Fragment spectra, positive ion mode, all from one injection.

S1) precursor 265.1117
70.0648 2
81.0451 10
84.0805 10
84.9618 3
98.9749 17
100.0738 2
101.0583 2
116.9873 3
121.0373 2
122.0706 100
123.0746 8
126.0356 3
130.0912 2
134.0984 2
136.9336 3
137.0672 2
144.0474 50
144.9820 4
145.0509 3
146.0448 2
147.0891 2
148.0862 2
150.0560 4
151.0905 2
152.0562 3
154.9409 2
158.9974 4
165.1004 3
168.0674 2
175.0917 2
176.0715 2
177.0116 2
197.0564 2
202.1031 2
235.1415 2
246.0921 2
The ion is C12H17N4OS+. Likely class: Diazines. This scan alone may not settle the call. Observed at 14 s.
Fragment ions: 144.0474: C6H10NOS+; 122.0706: C6H8N3+; 84.0805: C5H10N+; 81.0451: C4H5N2+

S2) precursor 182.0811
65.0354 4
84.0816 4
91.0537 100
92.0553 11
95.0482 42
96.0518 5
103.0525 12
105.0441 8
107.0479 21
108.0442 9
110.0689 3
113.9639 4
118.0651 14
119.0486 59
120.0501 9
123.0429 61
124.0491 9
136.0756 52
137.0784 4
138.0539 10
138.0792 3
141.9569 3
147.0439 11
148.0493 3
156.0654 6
[M+H]+ of C9H11NO3, probably Tyrosine, NC(Cc1ccc(O)cc1)C(=O)O. Likely class: Carboxylic acids and derivatives. Observed at 20 s.
Candidates for C9H11NO3 [M+H]+, with the chance of each: 0.88 Tyrosine, NC(Cc1ccc(O)cc1)C(=O)O; 0.12 not listed
Fragment ions: 156.0654: C7H10NO3+ (C2H2 lost); 147.0439: C9H7O2+ (H2O + NH3 lost); 138.0539: C7H8NO2+ (C2H4O lost); 136.0756: C8H10NO+ tyrosine immonium; 123.0429: C7H7O2+ (C2H5NO lost); 119.0486: C8H7O+ (CH5NO2 lost); 118.0651: C8H8N+ (CH2O2 + H2O lost); 108.0442: C6H6NO+ (C3H6O2 lost); 95.0482: C6H7O+ (*c1ccc(O)cc1); 91.0537: C7H7+ benzyl/tropylium

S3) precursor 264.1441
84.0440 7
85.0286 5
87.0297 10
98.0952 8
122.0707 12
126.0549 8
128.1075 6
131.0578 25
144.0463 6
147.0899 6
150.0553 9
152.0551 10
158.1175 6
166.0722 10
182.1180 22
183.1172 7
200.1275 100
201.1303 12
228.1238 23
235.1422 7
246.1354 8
Ion formula probably C11H22NO6+. This scan alone may not settle the call. Observed at 23 s.
Fragment ions: 200.1275: C10H18NO3+ (CH2O2 + H2O lost); 182.1180: C10H16NO2+ (CH6O4 lost); 158.1175: C8H16NO2+; 152.0551: C4H10NO5+; 150.0553: C8H8NO2+; 128.1075: C7H14NO+; 126.0549: C6H8NO2+; 85.0286: C4H5O2+; 84.0440: C4H6NO+

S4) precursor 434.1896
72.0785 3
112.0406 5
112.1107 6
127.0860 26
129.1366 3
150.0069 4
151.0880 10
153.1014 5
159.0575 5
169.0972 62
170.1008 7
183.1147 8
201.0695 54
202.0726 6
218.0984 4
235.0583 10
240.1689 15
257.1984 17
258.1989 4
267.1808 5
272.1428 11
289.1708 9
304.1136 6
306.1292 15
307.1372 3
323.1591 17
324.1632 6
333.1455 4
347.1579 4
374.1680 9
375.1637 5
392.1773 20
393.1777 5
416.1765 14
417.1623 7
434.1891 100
Likely formula C17H31N5O4S2 ([M+H]+, ion C17H32N5O4S2+). This scan alone may not settle the call. Observed at 25 s.
Fragment ions: 434.1891: C17H32N5O4S2+ (precursor); 417.1623: C17H29N4O4S2+ (NH3 lost); 416.1765: C17H30N5O3S2+ (H2O lost); 392.1773: C15H30N5O3S2+ (C2H2O lost); 374.1680: C15H28N5O2S2+ (C2H4O2 lost); 306.1292: C12H24N3O2S2+; 304.1136: C12H22N3O2S2+; 272.1428: C12H22N3O2S+; 267.1808: C13H23N4O2+; 235.0583: C10H9N3O4+•; 218.0984: C13H16NS+; 169.0972: C8H13N2O2+; 159.0575: C6H11N2OS+; 153.1014: C8H13N2O+; 127.0860: C6H11N2O+

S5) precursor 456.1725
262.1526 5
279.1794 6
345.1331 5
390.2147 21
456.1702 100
Ion formula probably C17H31N5NaO4S2+. Another ion of the same compound would help confirm this. Observed at 27 s.

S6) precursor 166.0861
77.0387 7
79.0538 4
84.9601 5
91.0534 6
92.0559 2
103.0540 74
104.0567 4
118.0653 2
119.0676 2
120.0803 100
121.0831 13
[M+H]+ of C9H11NO2; best candidate, uncertain: Phenylalanine, NC(Cc1ccccc1)C(=O)O. Observed at 30 s.
Candidates for C9H11NO2 [M+H]+, with the chance of each: 0.66 Phenylalanine, NC(Cc1ccccc1)C(=O)O; 0.34 not listed
Fragment ions: 120.0803: C8H10N+ (CH2O2 lost); 103.0540: C8H7+ (CH5NO2 lost); 91.0534: C7H7+ (C2H5NO2 lost); 79.0538: C6H7+ (C3H5NO2 lost); 77.0387: C6H5+ (C3H7NO2 lost)

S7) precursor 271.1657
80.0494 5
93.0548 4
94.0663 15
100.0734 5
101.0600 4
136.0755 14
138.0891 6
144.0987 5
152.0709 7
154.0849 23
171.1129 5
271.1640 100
Ion formula probably C13H23N2O4+. This scan alone may not settle the call. Observed at 126 s.
Fragment ions: 271.1640: C13H23N2O4+ (precursor); 171.1129: C8H15N2O2+; 154.0849: C8H12NO2+; 152.0709: C8H10NO2+; 136.0755: C8H10NO+; 101.0600: C5H9O2+; 93.0548: C3H9O3+; 80.0494: C5H6N+

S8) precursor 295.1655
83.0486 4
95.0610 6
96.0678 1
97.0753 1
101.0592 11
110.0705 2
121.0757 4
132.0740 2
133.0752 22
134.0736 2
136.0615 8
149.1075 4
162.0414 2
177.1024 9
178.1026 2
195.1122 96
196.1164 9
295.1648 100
Ion formula probably C15H23N2O4+. Observed at 143 s.
Fragment ions: 295.1648: C15H23N2O4+ (precursor); 195.1122: C10H15N2O2+; 177.1024: C10H13N2O+; 133.0752: C8H9N2+; 101.0592: C5H9O2+; 95.0610: C5H7N2+; 83.0486: C5H7O+

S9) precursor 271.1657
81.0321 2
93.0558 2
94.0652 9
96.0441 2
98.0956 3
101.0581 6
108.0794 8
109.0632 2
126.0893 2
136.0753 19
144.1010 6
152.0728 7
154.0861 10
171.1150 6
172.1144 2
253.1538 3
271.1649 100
Likely formula C13H22N2O4 ([M+H]+, ion C13H23N2O4+). Observed at 146 s.
Candidates for C13H22N2O4 [M+H]+, with the chance of each: 0.10 O=C(O)CCCCN=CCC=NCCCCC(=O)O (in silico); 0.90 not listed
Fragment ions: 271.1649: C13H23N2O4+ (precursor); 253.1538: C13H21N2O3+ (H2O lost); 154.0861: C8H12NO2+; 144.1010: C7H14NO2+; 136.0753: C8H10NO+; 98.0956: C6H12N+; 96.0441: C5H6NO+; 94.0652: C6H8N+

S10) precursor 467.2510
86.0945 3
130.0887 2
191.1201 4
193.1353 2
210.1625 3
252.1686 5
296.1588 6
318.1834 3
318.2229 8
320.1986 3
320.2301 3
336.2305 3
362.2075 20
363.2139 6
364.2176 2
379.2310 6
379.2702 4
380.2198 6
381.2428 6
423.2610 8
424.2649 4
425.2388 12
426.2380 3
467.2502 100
Ion formula probably C22H35N4O7+. Observed at 153 s.

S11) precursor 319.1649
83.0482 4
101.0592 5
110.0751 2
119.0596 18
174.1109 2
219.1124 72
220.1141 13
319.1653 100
Low-mass fragments fit 119.0596 C7H7N2+, 101.0592 C5H9O2+. Ranked ion formulas (unconfirmed): C17H23N2O4+, score 0.39. Observed at 155 s.

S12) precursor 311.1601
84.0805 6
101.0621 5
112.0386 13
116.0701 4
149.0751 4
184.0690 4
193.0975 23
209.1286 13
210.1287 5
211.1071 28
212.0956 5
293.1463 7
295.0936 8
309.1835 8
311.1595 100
Ion formula probably C15H23N2O5+. Observed at 158 s.
Fragment ions: 311.1595: C15H23N2O5+ (precursor); 211.1071: C10H15N2O3+; 209.1286: C11H17N2O2+; 193.0975: C10H13N2O2+; 116.0701: C5H10NO2+; 112.0386: C5H6NO2+; 84.0805: C5H10N+

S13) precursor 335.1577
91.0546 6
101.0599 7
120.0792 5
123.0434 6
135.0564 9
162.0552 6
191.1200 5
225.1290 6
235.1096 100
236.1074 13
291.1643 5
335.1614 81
Low-mass fragments fit 123.0434 C7H7O2+, 101.0599 C5H9O2+, 91.0546 C7H7+. Observed at 163 s.

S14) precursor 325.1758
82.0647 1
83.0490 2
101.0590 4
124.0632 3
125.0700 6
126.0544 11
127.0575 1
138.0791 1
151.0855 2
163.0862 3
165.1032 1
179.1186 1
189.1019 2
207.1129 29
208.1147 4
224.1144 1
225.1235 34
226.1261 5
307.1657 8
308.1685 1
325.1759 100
Ion formula probably C16H25N2O5+. The call may need more than this one scan. Observed at 166 s.
Fragment ions: 325.1759: C16H25N2O5+ (precursor); 225.1235: C11H17N2O3+; 207.1129: C11H15N2O2+; 189.1019: C11H13N2O+; 163.0862: C9H11N2O+; 151.0855: C8H11N2O+; 126.0544: C6H8NO2+; 125.0700: C6H9N2O+; 101.0590: C5H9O2+; 83.0490: C5H7O+

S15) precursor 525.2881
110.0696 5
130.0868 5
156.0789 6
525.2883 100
The ion is C22H46NaO12+. Another ion of the same compound would help confirm this. Observed at 196 s.

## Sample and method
Source: Mus musculus
Mass spectrometer: maXis
Sample metadata: genotype: ChAT-Cre; material: fecal pellet; latitude and longitude as deposited: 34.15 N, 118.14 W; treatment: DREADD stimulation; time: post-injection day 5; extract: 50% methanol; method: C18 UHPLC maXis positive
Dataset: Caltech - Metabolomics Mouse Gut Samples
